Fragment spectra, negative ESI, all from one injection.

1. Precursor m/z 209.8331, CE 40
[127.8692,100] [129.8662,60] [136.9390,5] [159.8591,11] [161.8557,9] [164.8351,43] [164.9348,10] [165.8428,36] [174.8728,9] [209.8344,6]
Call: Likely inorganic or metal-containing ion. Confidence 0.80. Eluted at 0.4 min.

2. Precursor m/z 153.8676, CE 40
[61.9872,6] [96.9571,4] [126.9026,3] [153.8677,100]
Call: Likely inorganic or metal-containing ion. Confidence 0.80. Eluted at 0.4 min.

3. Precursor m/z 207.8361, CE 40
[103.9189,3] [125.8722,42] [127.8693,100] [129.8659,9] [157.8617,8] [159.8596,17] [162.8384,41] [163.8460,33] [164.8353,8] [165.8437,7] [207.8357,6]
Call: Likely inorganic or metal-containing ion. Confidence 0.80. Eluted at 0.4 min.

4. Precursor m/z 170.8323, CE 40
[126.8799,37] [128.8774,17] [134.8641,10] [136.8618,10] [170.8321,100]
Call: Likely inorganic or metal-containing ion. Confidence 0.80. Eluted at 0.4 min.

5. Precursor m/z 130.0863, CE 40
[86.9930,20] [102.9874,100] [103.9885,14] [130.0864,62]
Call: Tentative composition C6H12NO2-. Some main peaks are unassigned, so the spectrum may be mixed. Eluted at 0.4 min.

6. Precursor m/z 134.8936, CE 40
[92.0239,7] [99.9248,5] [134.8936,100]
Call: Likely inorganic or metal-containing ion. This scan alone may not settle the call. Confidence 0.72. Eluted at 0.4 min.

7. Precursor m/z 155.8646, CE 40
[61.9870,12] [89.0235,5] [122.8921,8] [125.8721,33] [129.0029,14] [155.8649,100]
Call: Likely inorganic or metal-containing ion. Confidence 0.80. Eluted at 0.4 min.

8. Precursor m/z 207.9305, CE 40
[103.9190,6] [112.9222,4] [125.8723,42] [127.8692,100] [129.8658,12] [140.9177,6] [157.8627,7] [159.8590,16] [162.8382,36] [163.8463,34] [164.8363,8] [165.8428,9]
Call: Likely inorganic or metal-containing ion. Confidence 0.80. The spectrum may be mixed. Eluted at 0.4 min.

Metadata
Sample origin: Homo sapiens
Instrument: Thermo Q Exactive HF-X Orbitrap
Material: gastric cancer cells
Method: negative ion mode
Strain: SNU-668 Erastin-resistant
Genotype: non-targeting control shRNA
Sample metadata: treatment: Control; chromatography: Reversed phase; ACQUITY UPLC HSS T3 (100 x 2.1 mm, 1.8 µm)
Study: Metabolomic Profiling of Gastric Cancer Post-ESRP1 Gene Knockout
